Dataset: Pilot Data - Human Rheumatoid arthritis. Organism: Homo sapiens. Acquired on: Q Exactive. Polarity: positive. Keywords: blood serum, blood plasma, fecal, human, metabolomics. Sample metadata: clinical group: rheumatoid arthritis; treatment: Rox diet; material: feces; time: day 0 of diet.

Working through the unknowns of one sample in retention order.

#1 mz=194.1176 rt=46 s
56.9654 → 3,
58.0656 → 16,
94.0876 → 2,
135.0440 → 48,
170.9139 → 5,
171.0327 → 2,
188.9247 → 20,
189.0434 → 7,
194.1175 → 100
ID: Tentatively (4-carboxyphenyl)methyl-trimethylazanium, C[N+](C)(C)Cc1ccc(C(=O)O)cc1 or a related isomer (C11H16NO2, [M]+).
Ranked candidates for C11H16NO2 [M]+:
- (4-carboxyphenyl)methyl-trimethylazanium, C[N+](C)(C)Cc1ccc(C(=O)O)cc1 39%
- (3-carboxyphenyl)methyl-trimethylazanium, C[N+](C)(C)Cc1cccc(C(=O)O)c1 3%
- none of these 58%
Peak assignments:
- m/z 194.1175 C11H16NO2+ (precursor)
- m/z 135.0440 C8H7O2+ (loss of C3H9N)
- m/z 58.0656 C3H8N+

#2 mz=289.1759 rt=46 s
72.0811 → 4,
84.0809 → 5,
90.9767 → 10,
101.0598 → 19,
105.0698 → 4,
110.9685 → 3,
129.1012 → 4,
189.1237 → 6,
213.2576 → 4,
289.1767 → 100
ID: Likely formula C13H24N2O5 ([M+H]+, ion C13H25N2O5+). This scan alone may not settle the call.
Peak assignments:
- m/z 289.1767 C13H25N2O5+ (precursor)
- m/z 189.1237 C8H17N2O3+
- m/z 105.0698 C8H9+
- m/z 101.0598 C5H9O2+
- m/z 84.0809 C5H10N+
- m/z 72.0811 C4H10N+

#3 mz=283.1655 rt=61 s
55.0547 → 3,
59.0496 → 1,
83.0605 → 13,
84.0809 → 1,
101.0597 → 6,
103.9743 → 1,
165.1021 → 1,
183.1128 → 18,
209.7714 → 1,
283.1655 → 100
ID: Ion formula probably C14H23N2O4+.
Ranked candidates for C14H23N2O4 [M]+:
- Cc1n(CCCCC(=O)O)cc[n+]1CCCCC(=O)O (in silico) 16%
- none of these 84%
Peak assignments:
- m/z 283.1655 C14H23N2O4+ (precursor)
- m/z 183.1128 C9H15N2O2+
- m/z 165.1021 C9H13N2O+
- m/z 101.0597 C5H9O2+
- m/z 84.0809 C5H10N+
- m/z 83.0605 C4H7N2+
- m/z 59.0496 C3H7O+
- m/z 55.0547 C4H7+

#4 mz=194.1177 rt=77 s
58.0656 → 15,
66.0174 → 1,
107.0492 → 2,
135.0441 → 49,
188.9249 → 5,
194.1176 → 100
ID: [M]+ of C11H16NO2; best candidate, uncertain: (4-carboxyphenyl)methyl-trimethylazanium, C[N+](C)(C)Cc1ccc(C(=O)O)cc1.
Ranked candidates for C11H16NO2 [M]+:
- (4-carboxyphenyl)methyl-trimethylazanium, C[N+](C)(C)Cc1ccc(C(=O)O)cc1 58%
- (3-carboxyphenyl)methyl-trimethylazanium, C[N+](C)(C)Cc1cccc(C(=O)O)c1 6%
- none of these 36%
Peak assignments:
- m/z 194.1176 C11H16NO2+ (precursor)
- m/z 135.0441 C8H7O2+ (loss of C3H9N)
- m/z 107.0492 C7H7O+ (loss of C4H9NO)
- m/z 58.0656 C3H8N+

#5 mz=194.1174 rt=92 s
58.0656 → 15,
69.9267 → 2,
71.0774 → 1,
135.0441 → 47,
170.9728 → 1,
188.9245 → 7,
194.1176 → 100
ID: [M]+ of C11H16NO2; best candidate, uncertain: (4-carboxyphenyl)methyl-trimethylazanium, C[N+](C)(C)Cc1ccc(C(=O)O)cc1.
Ranked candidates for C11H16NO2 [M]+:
- (4-carboxyphenyl)methyl-trimethylazanium, C[N+](C)(C)Cc1ccc(C(=O)O)cc1 57%
- (3-carboxyphenyl)methyl-trimethylazanium, C[N+](C)(C)Cc1cccc(C(=O)O)c1 6%
- none of these 37%
Peak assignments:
- m/z 194.1176 C11H16NO2+ (precursor)
- m/z 135.0441 C8H7O2+ (loss of C3H9N)
- m/z 58.0656 C3H8N+

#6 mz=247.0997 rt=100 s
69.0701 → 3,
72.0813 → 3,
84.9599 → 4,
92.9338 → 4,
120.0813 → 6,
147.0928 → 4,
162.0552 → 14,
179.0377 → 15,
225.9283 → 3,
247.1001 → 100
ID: Ion formula probably C14H16ClN2+. This ion alone may not settle the call.

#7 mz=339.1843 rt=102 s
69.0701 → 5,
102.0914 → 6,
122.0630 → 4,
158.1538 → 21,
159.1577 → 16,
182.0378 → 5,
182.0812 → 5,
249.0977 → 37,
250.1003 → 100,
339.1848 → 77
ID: Fragments with one fitting formula: 158.1538 C9H20NO+, 102.0914 C5H12NO+.

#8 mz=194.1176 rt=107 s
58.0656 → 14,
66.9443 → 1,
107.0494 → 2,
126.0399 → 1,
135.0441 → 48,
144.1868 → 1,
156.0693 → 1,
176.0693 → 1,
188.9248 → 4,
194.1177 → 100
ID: [M]+ of C11H16NO2; best candidate, uncertain: (4-carboxyphenyl)methyl-trimethylazanium, C[N+](C)(C)Cc1ccc(C(=O)O)cc1.
Ranked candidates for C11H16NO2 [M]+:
- (4-carboxyphenyl)methyl-trimethylazanium, C[N+](C)(C)Cc1ccc(C(=O)O)cc1 57%
- (3-carboxyphenyl)methyl-trimethylazanium, C[N+](C)(C)Cc1cccc(C(=O)O)c1 6%
- none of these 37%
Peak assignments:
- m/z 194.1177 C11H16NO2+ (precursor)
- m/z 135.0441 C8H7O2+ (loss of C3H9N)
- m/z 107.0494 C7H7O+ (loss of C4H9NO)
- m/z 58.0656 C3H8N+

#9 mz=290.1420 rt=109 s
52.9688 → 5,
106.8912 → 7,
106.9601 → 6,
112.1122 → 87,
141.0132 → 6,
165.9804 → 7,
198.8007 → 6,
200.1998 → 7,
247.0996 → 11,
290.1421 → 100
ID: Ion formula probably C16H21ClN3+.
Ranked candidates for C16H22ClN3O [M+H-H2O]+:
- Cletoquine, CC(CCCNCCO)Nc1ccnc2cc(Cl)ccc12 30%
- none of these 70%
Peak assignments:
- m/z 290.1421 C16H21ClN3+ (precursor)
- m/z 247.0996 C14H16ClN2+ (loss of C2H5N)
- m/z 112.1122 C7H14N+

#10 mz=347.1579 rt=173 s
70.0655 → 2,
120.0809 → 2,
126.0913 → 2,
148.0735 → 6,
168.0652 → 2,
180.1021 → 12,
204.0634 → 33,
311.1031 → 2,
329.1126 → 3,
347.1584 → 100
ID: Ion formula probably C16H24N2NaO5+. This ion alone may not settle the call.
Peak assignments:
- m/z 347.1584 C16H24N2NaO5+ (precursor)
- m/z 204.0634 C9H11NNaO3+
- m/z 180.1021 C10H14NO2+
- m/z 168.0652 C8H10NO3+
- m/z 148.0735 C7H11NNaO+
- m/z 126.0913 C7H12NO+
- m/z 120.0809 C8H10N+
- m/z 70.0655 C4H8N+

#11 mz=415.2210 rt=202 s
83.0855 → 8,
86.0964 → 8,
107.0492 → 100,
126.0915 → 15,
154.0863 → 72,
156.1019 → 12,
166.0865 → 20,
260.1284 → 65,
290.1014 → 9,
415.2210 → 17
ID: Likely formula C23H30N2O5 ([M+H]+, ion C23H31N2O5+).
Peak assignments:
- m/z 415.2210 C23H31N2O5+ (precursor)
- m/z 290.1014 C15H16NO5+
- m/z 260.1284 C15H18NO3+
- m/z 166.0865 C9H12NO2+
- m/z 156.1019 C8H14NO2+
- m/z 154.0863 C8H12NO2+
- m/z 126.0915 C7H12NO+
- m/z 107.0492 C7H7O+
- m/z 86.0964 C5H12N+
- m/z 83.0855 C6H11+

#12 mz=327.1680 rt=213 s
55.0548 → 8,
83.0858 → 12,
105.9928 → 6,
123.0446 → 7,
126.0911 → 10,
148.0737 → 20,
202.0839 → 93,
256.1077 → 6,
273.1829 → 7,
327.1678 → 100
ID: Likely formula C17H24N2O3 ([M+Na]+, ion C17H24N2NaO3+).
Peak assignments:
- m/z 327.1678 C17H24N2NaO3+ (precursor)
- m/z 202.0839 C10H13NNaO2+
- m/z 148.0737 C7H11NNaO+
- m/z 126.0911 C7H12NO+
- m/z 123.0446 C7H7O2+
- m/z 83.0858 C6H11+
- m/z 55.0548 C4H7+

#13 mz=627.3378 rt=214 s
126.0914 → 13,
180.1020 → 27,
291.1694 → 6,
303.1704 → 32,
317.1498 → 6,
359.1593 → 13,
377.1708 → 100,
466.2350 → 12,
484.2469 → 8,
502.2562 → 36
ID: Ion formula probably C33H47N4O8+.
Peak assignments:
- m/z 484.2469 C31H34NO4+
- m/z 466.2350 C26H32N3O5+
- m/z 377.1708 C19H25N2O6+
- m/z 359.1593 C19H23N2O5+
- m/z 317.1498 C17H21N2O4+
- m/z 303.1704 C17H23N2O3+
- m/z 291.1694 C16H23N2O3+
- m/z 180.1020 C10H14NO2+
- m/z 126.0914 C7H12NO+

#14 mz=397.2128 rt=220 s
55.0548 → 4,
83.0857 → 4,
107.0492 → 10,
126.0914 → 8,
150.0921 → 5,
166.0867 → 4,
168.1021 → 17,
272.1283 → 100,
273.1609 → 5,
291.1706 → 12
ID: Ion formula probably C23H29N2O4+. This ion alone may not settle the call.
Peak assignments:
- m/z 291.1706 C16H23N2O3+
- m/z 273.1609 C16H21N2O2+
- m/z 272.1283 C16H18NO3+
- m/z 168.1021 C9H14NO2+
- m/z 150.0921 C9H12NO+
- m/z 126.0914 C7H12NO+
- m/z 107.0492 C7H7O+
- m/z 83.0857 C6H11+
- m/z 55.0548 C4H7+

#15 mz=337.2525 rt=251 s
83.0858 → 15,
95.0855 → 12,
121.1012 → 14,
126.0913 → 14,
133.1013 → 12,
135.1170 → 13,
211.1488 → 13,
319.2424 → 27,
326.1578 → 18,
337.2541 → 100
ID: Ion formula probably C24H33O+.
Peak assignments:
- m/z 337.2541 C24H33O+ (precursor)
- m/z 319.2424 C24H31+ (loss of H2O)
- m/z 211.1488 C16H19+
- m/z 135.1170 C10H15+
- m/z 133.1013 C10H13+
- m/z 121.1012 C9H13+
- m/z 95.0855 C7H11+
- m/z 83.0858 C6H11+
